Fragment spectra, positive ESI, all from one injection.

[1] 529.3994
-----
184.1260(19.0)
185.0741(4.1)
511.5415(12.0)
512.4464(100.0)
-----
Best ion formula, uncertain: C32H53N2O4+. A better scan would help confirm this. Much of the strong signal is not assigned to this ion. tR 7.9 min.

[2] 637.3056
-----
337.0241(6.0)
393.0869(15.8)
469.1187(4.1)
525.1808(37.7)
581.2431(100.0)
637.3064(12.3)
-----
Best ion formula, uncertain: C33H51O8P2+. Another ion of the same compound would help confirm this. tR 8.0 min.
Peak formulas, by exact mass: 637.3064 = precursor; 581.2431 = C29H43O8P2+; 525.1808 = C25H35O8P2+; 469.1187 = C21H27O8P2+; 393.0869 = C15H23O8P2+; 337.0241 = C11H15O8P2+

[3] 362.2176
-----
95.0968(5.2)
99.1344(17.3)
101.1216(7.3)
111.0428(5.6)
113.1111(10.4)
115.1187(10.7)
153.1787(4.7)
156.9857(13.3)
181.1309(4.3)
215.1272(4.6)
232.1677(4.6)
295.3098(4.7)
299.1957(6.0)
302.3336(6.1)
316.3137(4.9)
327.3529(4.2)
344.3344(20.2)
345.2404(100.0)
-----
Composition C17H32NO7+; not identified further. A better scan would help confirm this. Much of the strong signal is not assigned to this ion. tR 8.2 min.

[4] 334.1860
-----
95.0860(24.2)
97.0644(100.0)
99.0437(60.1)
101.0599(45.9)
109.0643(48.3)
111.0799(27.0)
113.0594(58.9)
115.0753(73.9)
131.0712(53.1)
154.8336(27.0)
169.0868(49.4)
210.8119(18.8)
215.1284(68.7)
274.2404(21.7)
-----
Best ion formula, uncertain: C15H28NO7+. The call may need more than this one scan. tR 8.2 min.
Peak formulas, by exact mass: 215.1284 = C11H19O4+; 169.0868 = C9H13O3+; 131.0712 = C6H11O3+; 115.0753 = C6H11O2+; 113.0594 = C6H9O2+; 111.0799 = C7H11O+; 109.0643 = C7H9O+; 101.0599 = C5H9O2+; 99.0437 = C5H7O2+; 97.0644 = C6H9O+; 95.0860 = C7H11+

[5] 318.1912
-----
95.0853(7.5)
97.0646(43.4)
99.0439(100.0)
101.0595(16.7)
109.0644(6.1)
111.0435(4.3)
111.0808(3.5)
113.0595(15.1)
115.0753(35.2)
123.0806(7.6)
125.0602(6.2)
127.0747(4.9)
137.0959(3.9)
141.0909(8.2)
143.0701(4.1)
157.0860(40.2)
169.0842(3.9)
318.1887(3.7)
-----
Ion C15H28NO6+, likely [M+NH4]+ of C15H24O6; structure open. tR 8.2 min.
Candidates for C15H24O6 [M+NH4]+, with the chance of each: CC=COC1C(C2COC(C)(C)O2)OC2OC(C)(C)OC21: 0.11; other: 0.89
Peak formulas, by exact mass: 318.1887 = precursor; 157.0860 = C8H13O3+; 143.0701 = C7H11O3+; 141.0909 = C8H13O2+; 127.0747 = C7H11O2+; 125.0602 = C7H9O2+; 123.0806 = C8H11O+; 115.0753 = C6H11O2+; 113.0595 = C6H9O2+; 111.0435 = C6H7O2+; 109.0644 = C7H9O+; 101.0595 = C5H9O2+; 99.0439 = C5H7O2+; 97.0646 = C6H9O+; 95.0853 = C7H11+

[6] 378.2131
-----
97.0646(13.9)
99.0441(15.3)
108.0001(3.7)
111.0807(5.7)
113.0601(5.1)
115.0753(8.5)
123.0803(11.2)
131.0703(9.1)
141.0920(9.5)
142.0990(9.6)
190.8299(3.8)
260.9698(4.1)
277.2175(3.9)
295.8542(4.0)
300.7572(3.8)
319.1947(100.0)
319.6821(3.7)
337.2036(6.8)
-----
Best ion formula, uncertain: C17H32NO8+. A better scan would help confirm this. tR 8.2 min.

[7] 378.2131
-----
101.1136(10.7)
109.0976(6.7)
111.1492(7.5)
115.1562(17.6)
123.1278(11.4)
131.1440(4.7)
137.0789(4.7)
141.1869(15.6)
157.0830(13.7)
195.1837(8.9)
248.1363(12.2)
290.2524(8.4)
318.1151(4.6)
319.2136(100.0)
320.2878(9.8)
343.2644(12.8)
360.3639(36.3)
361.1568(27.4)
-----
Best ion formula, uncertain: C17H32NO8+. A better scan would help confirm this. tR 8.2 min.

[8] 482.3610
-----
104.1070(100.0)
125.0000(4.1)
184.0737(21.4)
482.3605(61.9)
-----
Likely the lipid LPC O-16:0 (C24H52NO6P, [M+H]+). tR 8.3 min.
Peak formulas, by exact mass: 482.3605 = precursor; 184.0737 = C5H15NO4P+; 125.0000 = C2H6O4P+; 104.1070 = C5H14NO+

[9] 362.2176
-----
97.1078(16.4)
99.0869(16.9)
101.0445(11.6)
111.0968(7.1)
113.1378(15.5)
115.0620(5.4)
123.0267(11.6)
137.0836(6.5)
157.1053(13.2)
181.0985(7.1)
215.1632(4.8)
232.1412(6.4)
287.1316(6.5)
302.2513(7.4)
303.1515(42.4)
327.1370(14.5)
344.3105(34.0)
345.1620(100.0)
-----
Composition C17H32NO7+; not identified further. A better scan would help confirm this. tR 8.3 min.

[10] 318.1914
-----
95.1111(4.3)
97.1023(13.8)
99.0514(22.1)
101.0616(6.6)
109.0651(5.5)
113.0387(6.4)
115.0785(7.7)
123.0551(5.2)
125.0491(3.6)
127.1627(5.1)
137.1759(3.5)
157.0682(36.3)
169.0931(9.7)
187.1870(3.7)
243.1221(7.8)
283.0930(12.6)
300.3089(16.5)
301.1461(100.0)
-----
Composition C15H28NO6+; not identified further. A better scan would help confirm this. Much of the strong signal is not assigned to this ion. tR 8.4 min.

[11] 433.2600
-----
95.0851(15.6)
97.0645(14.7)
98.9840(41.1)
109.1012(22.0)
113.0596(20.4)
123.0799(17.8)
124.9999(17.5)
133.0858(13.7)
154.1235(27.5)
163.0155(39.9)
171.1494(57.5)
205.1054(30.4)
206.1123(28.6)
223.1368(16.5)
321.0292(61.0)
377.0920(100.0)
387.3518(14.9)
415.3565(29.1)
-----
By mass alone: 171.1494 C9H19N2O+, 154.1235 C9H16NO+, 113.0596 C6H9O2+, 109.1012 C8H13+, 95.0851 C7H11+. tR 8.4 min.

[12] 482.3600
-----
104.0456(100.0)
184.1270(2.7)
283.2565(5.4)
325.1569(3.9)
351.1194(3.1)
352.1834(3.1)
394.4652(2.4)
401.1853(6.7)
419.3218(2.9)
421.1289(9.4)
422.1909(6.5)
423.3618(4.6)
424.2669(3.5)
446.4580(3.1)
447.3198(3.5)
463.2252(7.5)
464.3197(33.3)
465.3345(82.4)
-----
Best ion formula, uncertain: C24H53NO6P+. A better scan would help confirm this. tR 8.4 min.

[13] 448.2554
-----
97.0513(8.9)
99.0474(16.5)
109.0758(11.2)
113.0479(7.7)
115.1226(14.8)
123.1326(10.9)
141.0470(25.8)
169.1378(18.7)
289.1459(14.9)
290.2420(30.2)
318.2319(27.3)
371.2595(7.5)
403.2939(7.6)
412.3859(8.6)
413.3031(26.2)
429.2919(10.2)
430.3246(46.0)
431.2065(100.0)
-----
By mass alone: 115.1226 C6H15N2+, 109.0758 C6H9N2+. tR 8.5 min.

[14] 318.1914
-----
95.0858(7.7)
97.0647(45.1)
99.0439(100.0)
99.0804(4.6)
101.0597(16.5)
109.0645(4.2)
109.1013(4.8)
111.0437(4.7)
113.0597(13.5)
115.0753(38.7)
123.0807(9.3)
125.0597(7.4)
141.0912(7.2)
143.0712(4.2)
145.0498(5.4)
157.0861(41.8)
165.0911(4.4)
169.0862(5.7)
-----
Ion C15H28NO6+, likely [M+NH4]+ of C15H24O6; structure open. tR 8.5 min.
Candidates for C15H24O6 [M+NH4]+, with the chance of each: CC=COC1C(C2COC(C)(C)O2)OC2OC(C)(C)OC21: 0.11; other: 0.89
Peak formulas, by exact mass: 169.0862 = C9H13O3+; 165.0911 = C10H13O2+; 157.0861 = C8H13O3+; 145.0498 = C6H9O4+; 143.0712 = C7H11O3+; 141.0912 = C8H13O2+; 125.0597 = C7H9O2+; 123.0807 = C8H11O+; 115.0753 = C6H11O2+; 113.0597 = C6H9O2+; 111.0437 = C6H7O2+; 109.1013 = C8H13+; 109.0645 = C7H9O+; 101.0597 = C5H9O2+; 99.0804 = C6H11O+; 99.0439 = C5H7O2+; 97.0647 = C6H9O+; 95.0858 = C7H11+

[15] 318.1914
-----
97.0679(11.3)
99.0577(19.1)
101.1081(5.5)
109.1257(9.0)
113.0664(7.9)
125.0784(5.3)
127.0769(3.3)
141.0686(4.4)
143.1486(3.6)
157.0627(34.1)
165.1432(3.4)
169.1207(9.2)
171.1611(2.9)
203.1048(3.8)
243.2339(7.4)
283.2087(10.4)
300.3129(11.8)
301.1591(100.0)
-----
Composition C15H28NO6+; not identified further. A better scan would help confirm this. Much of the strong signal is not assigned to this ion. tR 8.5 min.

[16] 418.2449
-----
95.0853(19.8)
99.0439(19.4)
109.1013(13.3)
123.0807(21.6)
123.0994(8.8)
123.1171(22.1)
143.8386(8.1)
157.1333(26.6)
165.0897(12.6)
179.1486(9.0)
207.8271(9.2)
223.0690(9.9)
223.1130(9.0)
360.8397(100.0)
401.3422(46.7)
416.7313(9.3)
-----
Best ion formula, uncertain: C20H36NO8+. A better scan would help confirm this. Much of the strong signal is not assigned to this ion. tR 8.6 min.

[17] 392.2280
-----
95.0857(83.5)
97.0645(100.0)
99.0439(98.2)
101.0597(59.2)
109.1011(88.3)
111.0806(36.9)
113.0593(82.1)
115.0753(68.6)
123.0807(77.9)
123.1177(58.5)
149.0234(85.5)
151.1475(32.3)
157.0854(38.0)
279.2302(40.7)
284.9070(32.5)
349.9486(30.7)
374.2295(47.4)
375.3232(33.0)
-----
Tentative formulas, best first: C18H34NO8+ 0.61. Top candidate: [M+NH4]+ of C18H30O8. Assuming C18H34NO8+: fragments: 157.0854 C8H13O3+, 151.1475 C11H19+, 149.0234 C8H5O3+, 123.1177 C9H15+, 123.0807 C8H11O+, 115.0753 C6H11O2+, 113.0593 C6H9O2+, 111.0806 C7H11O+, 109.1011 C8H13+, 101.0597 C5H9O2+, 99.0439 C5H7O2+, 97.0645 C6H9O+, 95.0857 C7H11+. tR 8.6 min.

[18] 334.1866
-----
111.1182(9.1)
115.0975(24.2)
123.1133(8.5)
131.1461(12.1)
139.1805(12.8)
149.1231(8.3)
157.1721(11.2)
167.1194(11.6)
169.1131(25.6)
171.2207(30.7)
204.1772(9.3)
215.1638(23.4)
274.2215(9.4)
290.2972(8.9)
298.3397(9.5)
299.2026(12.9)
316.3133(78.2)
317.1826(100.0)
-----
Best ion formula, uncertain: C15H28NO7+. A better scan would help confirm this. tR 8.7 min.

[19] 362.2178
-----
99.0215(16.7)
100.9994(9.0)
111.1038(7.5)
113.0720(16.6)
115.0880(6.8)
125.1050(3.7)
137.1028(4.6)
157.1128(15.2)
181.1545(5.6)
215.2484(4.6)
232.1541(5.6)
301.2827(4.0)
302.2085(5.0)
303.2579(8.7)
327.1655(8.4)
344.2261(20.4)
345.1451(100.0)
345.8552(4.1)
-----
Composition C17H32NO7+; not identified further. A better scan would help confirm this. tR 8.7 min.

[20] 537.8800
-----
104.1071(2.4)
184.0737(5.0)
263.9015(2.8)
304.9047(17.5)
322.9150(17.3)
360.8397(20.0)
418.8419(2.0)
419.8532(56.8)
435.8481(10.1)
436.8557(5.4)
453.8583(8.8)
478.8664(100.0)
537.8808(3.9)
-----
Likely inorganic or metal-containing ion. tR 8.7 min.

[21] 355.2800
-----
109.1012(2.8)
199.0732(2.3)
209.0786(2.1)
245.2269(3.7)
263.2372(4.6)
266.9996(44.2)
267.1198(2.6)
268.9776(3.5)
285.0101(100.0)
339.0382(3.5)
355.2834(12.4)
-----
Likely siloxane background ion. tR 8.8 min.

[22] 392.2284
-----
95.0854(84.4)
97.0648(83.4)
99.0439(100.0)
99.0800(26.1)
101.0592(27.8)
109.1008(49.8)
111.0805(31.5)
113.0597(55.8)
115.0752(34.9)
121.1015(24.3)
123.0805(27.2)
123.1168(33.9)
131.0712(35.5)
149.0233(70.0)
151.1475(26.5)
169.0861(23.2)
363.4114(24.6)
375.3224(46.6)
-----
Tentative formulas, best first: C18H34NO8+ 0.66. Assuming C18H34NO8+: fragments: 169.0861 C9H13O3+, 151.1475 C11H19+, 149.0233 C8H5O3+, 131.0712 C6H11O3+, 123.1168 C9H15+, 123.0805 C8H11O+, 121.1015 C9H13+, 115.0752 C6H11O2+, 113.0597 C6H9O2+, 111.0805 C7H11O+, 109.1008 C8H13+, 101.0592 C5H9O2+, 99.0800 C6H11O+, 99.0439 C5H7O2+, 97.0648 C6H9O+, 95.0854 C7H11+. tR 8.8 min.

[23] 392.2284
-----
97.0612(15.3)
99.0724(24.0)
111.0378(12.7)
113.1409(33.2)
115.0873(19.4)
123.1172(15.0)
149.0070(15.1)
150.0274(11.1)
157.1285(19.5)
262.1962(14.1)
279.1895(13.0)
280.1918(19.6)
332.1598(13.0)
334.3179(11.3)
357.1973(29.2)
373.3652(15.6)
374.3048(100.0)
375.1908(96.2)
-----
By mass alone: 123.1172 C9H15+, 115.0873 C5H11N2O+. tR 8.8 min.

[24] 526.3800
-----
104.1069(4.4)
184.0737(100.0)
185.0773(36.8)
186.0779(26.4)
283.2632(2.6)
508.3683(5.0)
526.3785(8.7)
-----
Best ion formula, uncertain: C26H55NO7P+. Class: Glycerophospholipids. What was isolated is the M+2 isotope of that ion. tR 8.8 min.

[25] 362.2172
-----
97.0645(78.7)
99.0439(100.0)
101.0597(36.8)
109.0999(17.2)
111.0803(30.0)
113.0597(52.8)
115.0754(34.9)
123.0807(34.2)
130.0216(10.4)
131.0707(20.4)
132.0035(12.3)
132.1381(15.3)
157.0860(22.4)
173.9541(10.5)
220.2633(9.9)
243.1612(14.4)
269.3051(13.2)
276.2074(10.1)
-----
Ion C17H32NO7+, likely [M+NH4]+ of C17H28O7; structure open. tR 8.9 min.
Peak formulas, by exact mass: 243.1612 = C16H21NO+•; 157.0860 = C8H13O3+; 131.0707 = C6H11O3+; 123.0807 = C8H11O+; 115.0754 = C6H11O2+; 113.0597 = C6H9O2+; 111.0803 = C7H11O+; 101.0597 = C5H9O2+; 99.0439 = C5H7O2+; 97.0645 = C6H9O+

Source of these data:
Acquired on: LTQ Velos ETD
Run type: pooled QC
Method: LC-MS/MS lipidomics, positive mode
Dataset: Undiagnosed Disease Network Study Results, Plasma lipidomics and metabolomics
